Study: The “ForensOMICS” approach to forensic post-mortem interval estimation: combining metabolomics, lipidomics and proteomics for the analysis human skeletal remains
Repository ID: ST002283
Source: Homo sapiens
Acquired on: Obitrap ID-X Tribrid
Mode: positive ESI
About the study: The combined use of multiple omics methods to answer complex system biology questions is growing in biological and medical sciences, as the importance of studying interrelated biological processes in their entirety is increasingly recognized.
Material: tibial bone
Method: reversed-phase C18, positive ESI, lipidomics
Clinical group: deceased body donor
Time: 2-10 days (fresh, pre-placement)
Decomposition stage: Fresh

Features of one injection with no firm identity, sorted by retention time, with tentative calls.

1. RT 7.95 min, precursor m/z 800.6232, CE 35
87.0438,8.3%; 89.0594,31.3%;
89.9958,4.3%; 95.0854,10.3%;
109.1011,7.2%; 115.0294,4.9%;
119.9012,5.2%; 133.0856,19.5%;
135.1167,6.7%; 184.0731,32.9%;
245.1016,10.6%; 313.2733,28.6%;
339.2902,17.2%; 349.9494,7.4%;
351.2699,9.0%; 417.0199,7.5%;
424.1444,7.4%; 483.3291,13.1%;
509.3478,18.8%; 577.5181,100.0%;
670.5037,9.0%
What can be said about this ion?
Low-mass fragments fit 135.1167 C10H15+, 109.1011 C8H13+, 95.0854 C7H11+, 89.0594 C4H9O2+, 87.0438 C4H7O2+. Commonly read as 89.0594 (polyethylene glycol unit), though other structures fit. No formula scored well. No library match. The spectrum may be mixed.

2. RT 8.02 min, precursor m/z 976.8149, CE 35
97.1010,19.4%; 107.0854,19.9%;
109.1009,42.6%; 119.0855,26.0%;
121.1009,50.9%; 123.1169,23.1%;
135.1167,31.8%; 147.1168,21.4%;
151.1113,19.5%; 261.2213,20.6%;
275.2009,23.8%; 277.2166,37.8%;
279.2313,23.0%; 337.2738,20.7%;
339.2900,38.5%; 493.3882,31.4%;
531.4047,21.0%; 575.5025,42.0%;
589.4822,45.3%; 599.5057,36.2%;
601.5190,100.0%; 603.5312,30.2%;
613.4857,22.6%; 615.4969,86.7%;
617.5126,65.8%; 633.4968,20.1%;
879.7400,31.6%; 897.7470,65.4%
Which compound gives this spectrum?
Best ion formula, uncertain: C59H110NO9+. Estimated probability 0.65.
Assigned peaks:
- m/z 97.1010 C7H13+
- m/z 107.0854 C8H11+
- m/z 109.1009 C8H13+
- m/z 119.0855 C9H11+
- m/z 121.1009 C9H13+
- m/z 123.1169 C9H15+
- m/z 135.1167 C10H15+
- m/z 147.1168 C11H15+
- m/z 151.1113 C10H15O+
- m/z 261.2213 C18H29O+
- m/z 275.2009 C18H27O2+
- m/z 277.2166 C18H29O2+
- m/z 279.2313 C18H31O2+
- m/z 337.2738 C21H37O3+
- m/z 339.2900 C21H39O3+
- m/z 493.3882 C30H53O5+
- m/z 575.5025 C37H67O4+
- m/z 589.4822 C37H65O5+
- m/z 601.5190 C39H69O4+
- m/z 603.5312 C39H71O4+
- m/z 615.4969 C39H67O5+
- m/z 617.5126 C39H69O5+
- m/z 633.4968 C38H67NO6+•
- m/z 879.7400 C57H99O6+ loss of C2H11NO3

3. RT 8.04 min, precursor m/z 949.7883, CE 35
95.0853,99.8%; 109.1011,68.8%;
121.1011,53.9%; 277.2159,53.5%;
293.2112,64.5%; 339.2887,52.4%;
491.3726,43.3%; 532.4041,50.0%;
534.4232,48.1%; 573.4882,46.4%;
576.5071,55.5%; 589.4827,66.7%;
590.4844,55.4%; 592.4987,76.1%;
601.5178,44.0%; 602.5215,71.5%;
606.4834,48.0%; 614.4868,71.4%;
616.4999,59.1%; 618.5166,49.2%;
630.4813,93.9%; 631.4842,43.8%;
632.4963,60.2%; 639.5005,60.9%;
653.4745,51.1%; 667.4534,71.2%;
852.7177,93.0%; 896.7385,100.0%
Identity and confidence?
Low-mass fragments fit 121.1011 C9H13+, 109.1011 C8H13+, 95.0853 C7H11+. No formula scored well. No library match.

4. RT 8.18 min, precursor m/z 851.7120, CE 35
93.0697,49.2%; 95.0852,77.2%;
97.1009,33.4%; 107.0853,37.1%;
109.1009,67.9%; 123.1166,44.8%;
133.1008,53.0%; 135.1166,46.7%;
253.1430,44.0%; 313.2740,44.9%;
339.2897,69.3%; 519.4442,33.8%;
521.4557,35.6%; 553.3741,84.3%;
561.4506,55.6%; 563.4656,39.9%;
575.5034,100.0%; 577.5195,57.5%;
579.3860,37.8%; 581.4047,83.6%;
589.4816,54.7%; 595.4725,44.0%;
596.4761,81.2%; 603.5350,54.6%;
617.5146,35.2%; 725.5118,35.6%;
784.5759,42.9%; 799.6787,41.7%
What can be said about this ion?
Best ion formula, uncertain: C55H95O6+.
Assigned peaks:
- m/z 93.0697 C7H9+
- m/z 95.0852 C7H11+
- m/z 97.1009 C7H13+
- m/z 107.0853 C8H11+
- m/z 109.1009 C8H13+
- m/z 123.1166 C9H15+
- m/z 135.1166 C10H15+
- m/z 253.1430 C14H21O4+
- m/z 313.2740 C19H37O3+
- m/z 339.2897 C21H39O3+
- m/z 521.4557 C33H61O4+
- m/z 561.4506 C35H61O5+
- m/z 563.4656 C35H63O5+
- m/z 575.5034 C37H67O4+
- m/z 577.5195 C37H69O4+
- m/z 589.4816 C37H65O5+
- m/z 595.4725 C39H63O4+
- m/z 596.4761 C39H64O4+•
- m/z 603.5350 C39H71O4+
- m/z 617.5146 C39H69O5+
- m/z 799.6787 C51H91O6+ loss of C4H4

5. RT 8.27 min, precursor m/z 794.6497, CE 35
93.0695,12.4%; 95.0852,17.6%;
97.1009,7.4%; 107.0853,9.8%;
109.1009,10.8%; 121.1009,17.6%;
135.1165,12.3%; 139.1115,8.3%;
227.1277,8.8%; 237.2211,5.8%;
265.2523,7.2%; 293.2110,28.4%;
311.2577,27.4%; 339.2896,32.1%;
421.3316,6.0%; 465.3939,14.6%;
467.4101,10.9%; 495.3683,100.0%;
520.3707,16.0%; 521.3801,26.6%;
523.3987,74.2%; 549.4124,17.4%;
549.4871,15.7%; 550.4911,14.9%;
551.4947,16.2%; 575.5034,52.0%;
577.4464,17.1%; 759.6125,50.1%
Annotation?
Best ion formula, uncertain: C47H88NO8+.
Assigned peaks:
- m/z 93.0695 C7H9+
- m/z 95.0852 C7H11+
- m/z 97.1009 C7H13+
- m/z 107.0853 C8H11+
- m/z 109.1009 C8H13+
- m/z 121.1009 C9H13+
- m/z 135.1165 C10H15+
- m/z 139.1115 C9H15O+
- m/z 227.1277 C12H19O4+
- m/z 237.2211 C16H29O+
- m/z 265.2523 C18H33O+
- m/z 293.2110 C18H29O3+
- m/z 311.2577 C19H35O3+
- m/z 339.2896 C21H39O3+
- m/z 421.3316 C26H45O4+
- m/z 465.3939 C29H53O4+
- m/z 467.4101 C29H55O4+
- m/z 495.3683 C29H51O6+
- m/z 523.3987 C31H55O6+
- m/z 549.4124 C33H57O6+
- m/z 549.4871 C35H65O4+
- m/z 575.5034 C37H67O4+
- m/z 577.4464 C35H61O6+
- m/z 759.6125 C47H83O7+ loss of H2O + NH3

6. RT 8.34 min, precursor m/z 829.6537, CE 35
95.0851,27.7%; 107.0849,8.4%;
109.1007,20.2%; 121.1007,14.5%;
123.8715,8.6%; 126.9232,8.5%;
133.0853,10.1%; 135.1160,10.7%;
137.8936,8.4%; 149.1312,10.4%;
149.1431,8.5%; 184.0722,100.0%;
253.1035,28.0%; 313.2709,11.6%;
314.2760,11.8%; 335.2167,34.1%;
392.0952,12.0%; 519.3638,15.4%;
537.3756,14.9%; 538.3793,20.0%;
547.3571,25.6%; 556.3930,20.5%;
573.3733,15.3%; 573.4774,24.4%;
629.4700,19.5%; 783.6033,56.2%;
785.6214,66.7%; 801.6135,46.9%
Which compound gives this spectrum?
Low-mass fragments fit 135.1160 C10H15+, 121.1007 C9H13+, 109.1007 C8H13+, 107.0849 C8H11+, 95.0851 C7H11+. No formula scored well. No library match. The spectrum may be mixed.

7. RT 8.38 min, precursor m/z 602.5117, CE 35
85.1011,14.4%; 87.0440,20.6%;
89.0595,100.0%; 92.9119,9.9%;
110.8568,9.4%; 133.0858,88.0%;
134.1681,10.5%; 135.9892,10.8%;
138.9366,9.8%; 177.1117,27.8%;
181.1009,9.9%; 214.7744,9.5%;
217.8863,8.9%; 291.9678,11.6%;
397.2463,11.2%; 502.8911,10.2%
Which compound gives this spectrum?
Best ion formula, uncertain: C36H69NNaO4+. Another ion of the same compound would help confirm this. Estimated probability 0.66. The spectrum may be mixed.
Assigned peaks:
- m/z 85.1011 C6H13+
- m/z 87.0440 C4H7O2+
- m/z 181.1009 C14H13+

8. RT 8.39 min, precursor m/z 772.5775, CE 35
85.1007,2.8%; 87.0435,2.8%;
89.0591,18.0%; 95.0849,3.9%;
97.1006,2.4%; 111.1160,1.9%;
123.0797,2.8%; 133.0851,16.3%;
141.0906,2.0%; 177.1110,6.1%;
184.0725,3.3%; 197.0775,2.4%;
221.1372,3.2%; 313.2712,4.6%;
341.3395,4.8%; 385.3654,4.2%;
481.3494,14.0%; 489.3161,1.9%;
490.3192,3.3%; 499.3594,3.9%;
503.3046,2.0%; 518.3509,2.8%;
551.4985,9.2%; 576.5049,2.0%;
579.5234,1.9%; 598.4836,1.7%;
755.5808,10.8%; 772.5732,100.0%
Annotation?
Low-mass fragments fit 141.0906 C8H13O2+, 111.1160 C8H15+, 97.1006 C7H13+, 95.0849 C7H11+, 89.0591 C4H9O2+, 87.0435 C4H7O2+, 85.1007 C6H13+. Commonly read as 89.0591 (polyethylene glycol unit), though other structures fit. No formula scored well. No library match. The spectrum may be mixed.

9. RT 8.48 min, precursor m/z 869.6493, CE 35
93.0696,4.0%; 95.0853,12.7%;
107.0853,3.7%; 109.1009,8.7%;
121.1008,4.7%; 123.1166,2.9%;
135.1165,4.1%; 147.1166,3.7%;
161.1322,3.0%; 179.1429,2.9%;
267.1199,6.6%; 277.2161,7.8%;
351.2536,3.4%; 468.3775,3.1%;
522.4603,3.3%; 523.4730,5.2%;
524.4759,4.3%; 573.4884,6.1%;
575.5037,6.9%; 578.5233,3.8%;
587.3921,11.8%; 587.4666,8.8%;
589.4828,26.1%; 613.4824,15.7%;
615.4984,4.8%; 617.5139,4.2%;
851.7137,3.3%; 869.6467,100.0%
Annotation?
Ion C51H90NaO9+, likely [M+Na]+ of C51H90O9; structure open. Estimated probability 0.83. The spectrum may be mixed.
Assigned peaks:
- m/z 93.0696 C7H9+
- m/z 95.0853 C7H11+
- m/z 107.0853 C8H11+
- m/z 109.1009 C8H13+
- m/z 121.1008 C9H13+
- m/z 123.1166 C9H15+
- m/z 135.1165 C10H15+
- m/z 147.1166 C11H15+
- m/z 161.1322 C12H17+
- m/z 179.1429 C12H19O+
- m/z 267.1199 C12H20NaO5+
- m/z 277.2161 C18H29O2+
- m/z 351.2536 C21H35O4+
- m/z 523.4730 C33H63O4+
- m/z 573.4884 C37H65O4+
- m/z 575.5037 C37H67O4+
- m/z 587.4666 C37H63O5+
- m/z 589.4828 C37H65O5+
- m/z 613.4824 C39H65O5+
- m/z 615.4984 C39H67O5+
- m/z 617.5139 C39H69O5+
- m/z 869.6467 C51H90NaO9+ (precursor)

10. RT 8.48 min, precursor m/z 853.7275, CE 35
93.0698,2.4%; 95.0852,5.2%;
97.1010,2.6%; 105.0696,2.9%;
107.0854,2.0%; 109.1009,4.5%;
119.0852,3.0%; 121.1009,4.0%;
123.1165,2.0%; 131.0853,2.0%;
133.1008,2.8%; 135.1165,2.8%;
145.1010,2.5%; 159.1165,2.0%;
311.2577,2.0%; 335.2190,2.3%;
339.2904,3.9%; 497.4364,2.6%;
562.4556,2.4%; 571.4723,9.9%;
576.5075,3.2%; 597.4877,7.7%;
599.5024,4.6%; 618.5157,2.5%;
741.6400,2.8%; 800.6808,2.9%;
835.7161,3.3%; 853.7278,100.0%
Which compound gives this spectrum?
Ion C55H97O6+, likely [M+H]+ of C55H96O6; structure open. Estimated probability 0.80.
Assigned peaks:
- m/z 93.0698 C7H9+
- m/z 95.0852 C7H11+
- m/z 97.1010 C7H13+
- m/z 105.0696 C8H9+
- m/z 107.0854 C8H11+
- m/z 109.1009 C8H13+
- m/z 119.0852 C9H11+
- m/z 121.1009 C9H13+
- m/z 123.1165 C9H15+
- m/z 131.0853 C10H11+
- m/z 135.1165 C10H15+
- m/z 145.1010 C11H13+
- m/z 159.1165 C12H15+
- m/z 311.2577 C19H35O3+
- m/z 497.4364 C34H57O2+
- m/z 562.4556 C35H62O5+•
- m/z 571.4723 C37H63O4+
- m/z 597.4877 C39H65O4+
- m/z 599.5024 C39H67O4+
- m/z 741.6400 C48H85O5+ loss of C7H12O
- m/z 835.7161 C55H95O5+ loss of H2O
- m/z 853.7278 C55H97O6+ (precursor)

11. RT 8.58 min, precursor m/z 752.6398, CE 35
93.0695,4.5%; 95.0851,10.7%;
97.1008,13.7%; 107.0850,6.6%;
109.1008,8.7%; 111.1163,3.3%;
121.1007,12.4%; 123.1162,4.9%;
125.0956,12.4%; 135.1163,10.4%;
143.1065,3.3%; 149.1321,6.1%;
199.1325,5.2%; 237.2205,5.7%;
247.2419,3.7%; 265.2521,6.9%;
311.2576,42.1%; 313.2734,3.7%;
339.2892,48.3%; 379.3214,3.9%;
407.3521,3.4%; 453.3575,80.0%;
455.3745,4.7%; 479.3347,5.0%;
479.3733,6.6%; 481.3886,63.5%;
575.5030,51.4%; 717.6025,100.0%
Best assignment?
Best ion formula, uncertain: C45H86NO7+.
Assigned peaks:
- m/z 93.0695 C7H9+
- m/z 95.0851 C7H11+
- m/z 97.1008 C7H13+
- m/z 107.0850 C8H11+
- m/z 109.1008 C8H13+
- m/z 121.1007 C9H13+
- m/z 123.1162 C9H15+
- m/z 125.0956 C8H13O+
- m/z 135.1163 C10H15+
- m/z 149.1321 C11H17+
- m/z 199.1325 C11H19O3+
- m/z 237.2205 C16H29O+
- m/z 265.2521 C18H33O+
- m/z 311.2576 C19H35O3+
- m/z 339.2892 C21H39O3+
- m/z 453.3575 C27H49O5+
- m/z 479.3733 C29H51O5+
- m/z 481.3886 C29H53O5+
- m/z 575.5030 C37H67O4+ loss of C8H19NO3
- m/z 717.6025 C45H81O6+ loss of H2O + NH3

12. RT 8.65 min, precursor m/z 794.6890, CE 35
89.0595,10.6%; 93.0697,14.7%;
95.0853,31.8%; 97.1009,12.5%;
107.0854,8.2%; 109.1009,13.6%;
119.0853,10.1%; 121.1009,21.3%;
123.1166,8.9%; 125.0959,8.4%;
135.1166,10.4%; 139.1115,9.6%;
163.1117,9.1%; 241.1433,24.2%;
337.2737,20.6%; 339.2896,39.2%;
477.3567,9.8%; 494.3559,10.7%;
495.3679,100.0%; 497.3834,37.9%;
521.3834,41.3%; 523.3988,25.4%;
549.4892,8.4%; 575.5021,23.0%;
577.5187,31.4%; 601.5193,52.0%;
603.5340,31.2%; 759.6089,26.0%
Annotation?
Best ion formula, uncertain: C48H92NO7+.
Assigned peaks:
- m/z 93.0697 C7H9+
- m/z 95.0853 C7H11+
- m/z 97.1009 C7H13+
- m/z 107.0854 C8H11+
- m/z 109.1009 C8H13+
- m/z 119.0853 C9H11+
- m/z 121.1009 C9H13+
- m/z 123.1166 C9H15+
- m/z 125.0959 C8H13O+
- m/z 135.1166 C10H15+
- m/z 139.1115 C9H15O+
- m/z 163.1117 C11H15O+
- m/z 241.1433 C13H21O4+
- m/z 337.2737 C21H37O3+
- m/z 339.2896 C21H39O3+
- m/z 495.3679 C29H51O6+
- m/z 497.3834 C29H53O6+
- m/z 523.3988 C31H55O6+
- m/z 575.5021 C37H67O4+
- m/z 577.5187 C37H69O4+
- m/z 603.5340 C39H71O4+ loss of C9H21NO3

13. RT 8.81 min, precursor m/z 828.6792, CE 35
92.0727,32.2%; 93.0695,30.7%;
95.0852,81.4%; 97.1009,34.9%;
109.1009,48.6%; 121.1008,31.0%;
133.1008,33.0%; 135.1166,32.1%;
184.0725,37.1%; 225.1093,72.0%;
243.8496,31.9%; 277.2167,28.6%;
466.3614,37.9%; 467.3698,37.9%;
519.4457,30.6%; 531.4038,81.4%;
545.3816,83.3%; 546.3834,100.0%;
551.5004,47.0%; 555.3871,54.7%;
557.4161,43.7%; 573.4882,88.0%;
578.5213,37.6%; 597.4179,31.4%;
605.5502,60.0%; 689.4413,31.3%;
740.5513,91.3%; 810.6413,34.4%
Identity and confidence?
Low-mass fragments fit 135.1166 C10H15+, 121.1008 C9H13+, 109.1009 C8H13+, 97.1009 C7H13+, 95.0852 C7H11+, 93.0695 C7H9+. No formula scored well. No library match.

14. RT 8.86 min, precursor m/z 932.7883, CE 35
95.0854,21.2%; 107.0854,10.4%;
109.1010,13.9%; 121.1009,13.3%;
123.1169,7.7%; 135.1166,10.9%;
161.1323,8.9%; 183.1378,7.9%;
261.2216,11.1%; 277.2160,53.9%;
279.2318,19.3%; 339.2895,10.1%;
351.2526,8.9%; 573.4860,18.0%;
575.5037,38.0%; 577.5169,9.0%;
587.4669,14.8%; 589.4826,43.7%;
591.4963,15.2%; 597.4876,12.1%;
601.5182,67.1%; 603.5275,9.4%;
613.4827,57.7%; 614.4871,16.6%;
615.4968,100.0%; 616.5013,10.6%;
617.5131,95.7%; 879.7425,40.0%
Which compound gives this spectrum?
Ion C57H106NO8+, likely [M+NH4]+ of C57H102O8; structure open. Estimated probability 0.85.
Assigned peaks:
- m/z 95.0854 C7H11+
- m/z 107.0854 C8H11+
- m/z 109.1010 C8H13+
- m/z 121.1009 C9H13+
- m/z 123.1169 C9H15+
- m/z 135.1166 C10H15+
- m/z 161.1323 C12H17+
- m/z 183.1378 C11H19O2+
- m/z 261.2216 C18H29O+
- m/z 277.2160 C18H29O2+
- m/z 279.2318 C18H31O2+
- m/z 339.2895 C21H39O3+
- m/z 351.2526 C21H35O4+
- m/z 573.4860 C37H65O4+
- m/z 575.5037 C37H67O4+
- m/z 577.5169 C37H69O4+
- m/z 587.4669 C37H63O5+
- m/z 589.4826 C37H65O5+
- m/z 591.4963 C37H67O5+
- m/z 601.5182 C39H69O4+
- m/z 615.4968 C39H67O5+
- m/z 617.5131 C39H69O5+
- m/z 879.7425 C57H99O6+ loss of 2 H2O + NH3

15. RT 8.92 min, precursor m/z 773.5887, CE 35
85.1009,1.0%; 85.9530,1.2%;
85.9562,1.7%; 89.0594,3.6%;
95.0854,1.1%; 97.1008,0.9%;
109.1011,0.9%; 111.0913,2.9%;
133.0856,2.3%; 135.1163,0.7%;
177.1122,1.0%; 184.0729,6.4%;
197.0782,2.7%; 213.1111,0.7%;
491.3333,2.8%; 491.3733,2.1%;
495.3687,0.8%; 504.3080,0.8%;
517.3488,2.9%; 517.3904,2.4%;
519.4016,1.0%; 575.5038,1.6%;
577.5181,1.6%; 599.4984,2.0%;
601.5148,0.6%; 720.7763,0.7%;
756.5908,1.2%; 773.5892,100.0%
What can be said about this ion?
Low-mass fragments fit 135.1163 C10H15+, 111.0913 C6H11N2+, 109.1011 C8H13+, 97.1008 C7H13+, 95.0854 C7H11+, 89.0594 C4H9O2+, 85.1009 C6H13+. Commonly read as 89.0594 (polyethylene glycol unit), though other structures fit. No formula scored well. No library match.

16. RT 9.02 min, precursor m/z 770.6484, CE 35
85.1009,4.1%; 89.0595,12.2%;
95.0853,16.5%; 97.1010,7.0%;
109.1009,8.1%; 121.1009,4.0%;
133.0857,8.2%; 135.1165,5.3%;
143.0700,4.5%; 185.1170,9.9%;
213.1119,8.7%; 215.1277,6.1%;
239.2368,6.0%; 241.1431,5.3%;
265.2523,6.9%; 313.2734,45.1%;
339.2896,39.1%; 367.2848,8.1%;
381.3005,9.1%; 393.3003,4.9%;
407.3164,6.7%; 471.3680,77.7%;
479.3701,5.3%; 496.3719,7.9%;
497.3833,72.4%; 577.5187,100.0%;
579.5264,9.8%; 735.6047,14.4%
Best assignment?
Best ion formula, uncertain: C45H88NO8+.
Assigned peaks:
- m/z 85.1009 C6H13+
- m/z 95.0853 C7H11+
- m/z 97.1010 C7H13+
- m/z 109.1009 C8H13+
- m/z 121.1009 C9H13+
- m/z 135.1165 C10H15+
- m/z 143.0700 C7H11O3+
- m/z 185.1170 C10H17O3+
- m/z 213.1119 C11H17O4+
- m/z 215.1277 C11H19O4+
- m/z 239.2368 C16H31O+
- m/z 241.1431 C13H21O4+
- m/z 265.2523 C18H33O+
- m/z 313.2734 C19H37O3+
- m/z 339.2896 C21H39O3+
- m/z 367.2848 C22H39O4+
- m/z 381.3005 C23H41O4+
- m/z 393.3003 C24H41O4+
- m/z 407.3164 C25H43O4+
- m/z 471.3680 C27H51O6+
- m/z 497.3833 C29H53O6+
- m/z 577.5187 C37H69O4+ loss of C8H19NO4

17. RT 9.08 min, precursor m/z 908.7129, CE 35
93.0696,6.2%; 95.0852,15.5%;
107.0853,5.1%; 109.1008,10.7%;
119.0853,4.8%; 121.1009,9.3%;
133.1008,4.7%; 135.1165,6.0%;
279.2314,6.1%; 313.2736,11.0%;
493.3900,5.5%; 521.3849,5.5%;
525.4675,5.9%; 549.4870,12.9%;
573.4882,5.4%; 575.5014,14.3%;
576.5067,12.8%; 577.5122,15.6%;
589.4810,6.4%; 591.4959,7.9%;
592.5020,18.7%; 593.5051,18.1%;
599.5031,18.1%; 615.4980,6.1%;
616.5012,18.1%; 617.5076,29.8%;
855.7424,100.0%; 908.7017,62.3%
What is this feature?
Low-mass fragments fit 135.1165 C10H15+, 121.1009 C9H13+, 109.1008 C8H13+, 107.0853 C8H11+, 95.0852 C7H11+, 93.0696 C7H9+. No formula scored well. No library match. The spectrum may be mixed.

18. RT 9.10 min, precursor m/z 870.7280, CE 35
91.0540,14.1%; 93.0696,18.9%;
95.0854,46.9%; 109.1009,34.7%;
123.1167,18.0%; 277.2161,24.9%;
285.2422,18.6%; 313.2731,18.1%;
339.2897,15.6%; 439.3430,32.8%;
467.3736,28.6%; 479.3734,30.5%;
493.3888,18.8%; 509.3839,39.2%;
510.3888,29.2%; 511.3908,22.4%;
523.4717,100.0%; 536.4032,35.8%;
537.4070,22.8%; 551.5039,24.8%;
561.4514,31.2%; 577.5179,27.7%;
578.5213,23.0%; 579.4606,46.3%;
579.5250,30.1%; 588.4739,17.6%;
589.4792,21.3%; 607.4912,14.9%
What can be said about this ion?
Low-mass fragments fit 123.1167 C9H15+, 109.1009 C8H13+, 95.0854 C7H11+, 93.0696 C7H9+, 91.0540 C7H7+. No formula scored well. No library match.

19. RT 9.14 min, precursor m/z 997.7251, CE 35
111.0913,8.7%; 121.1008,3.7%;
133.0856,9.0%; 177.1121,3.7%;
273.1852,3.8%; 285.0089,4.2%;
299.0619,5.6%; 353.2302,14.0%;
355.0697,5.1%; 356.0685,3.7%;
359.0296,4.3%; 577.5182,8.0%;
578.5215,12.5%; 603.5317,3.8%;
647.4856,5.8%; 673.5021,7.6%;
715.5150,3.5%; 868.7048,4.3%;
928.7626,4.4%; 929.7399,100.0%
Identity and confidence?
Low-mass fragments fit 111.0913 C6H11N2+. No formula scored well. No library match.
